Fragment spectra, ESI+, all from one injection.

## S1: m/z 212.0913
++ 5-20%	79.043	99.081 [C6H11O+]	109.099	110.928	125.988	137.090	138.057	148.075 [C9H10NO+]	153.050	157.089	162.004	162.985	165.125	166.086 [C9H12NO2+]	167.063	170.908	171.976	172.955	177.045	182.099	183.044	185.918	195.116	198.969	202.050
+++ 20-50%	76.038 [C2H6NO2+]	212.095
++++ above 50% of base peak	109.065 [C7H9O+]
Annotation?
Ion formula probably C10H14NO4+. Estimated probability 0.84. tR 4.1 min.

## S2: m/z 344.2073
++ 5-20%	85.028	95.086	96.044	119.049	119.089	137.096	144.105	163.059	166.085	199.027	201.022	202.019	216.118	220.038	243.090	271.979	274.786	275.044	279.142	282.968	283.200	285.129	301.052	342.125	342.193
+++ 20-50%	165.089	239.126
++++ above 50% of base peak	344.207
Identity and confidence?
Ion formula probably C17H30NO6+. tR 4.1 min.

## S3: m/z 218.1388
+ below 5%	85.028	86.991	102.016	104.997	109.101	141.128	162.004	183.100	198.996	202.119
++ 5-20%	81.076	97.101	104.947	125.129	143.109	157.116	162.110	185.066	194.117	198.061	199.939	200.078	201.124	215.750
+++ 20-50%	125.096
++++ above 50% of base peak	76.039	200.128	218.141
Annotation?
Precursor loses H2O to 200.128. Tentative formulas, best first: C10H20NO4+ 0.93. Top candidate: [M+H]+ of C10H19NO4. Assuming C10H20NO4+: main product ions: 200.128 C10H18NO3+, 141.128 C9H17O+, 125.096 C8H13O+, 109.101 C8H13+, 97.101 C7H13+, 76.039 C2H6NO2+. tR 4.2 min.

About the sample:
Organism: Mus musculus
Instrument: maXis
Study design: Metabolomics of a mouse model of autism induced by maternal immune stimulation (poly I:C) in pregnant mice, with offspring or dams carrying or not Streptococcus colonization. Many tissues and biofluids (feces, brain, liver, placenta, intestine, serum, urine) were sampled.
Material: urine
Treatment: poly I:C, Streptococcus
Project: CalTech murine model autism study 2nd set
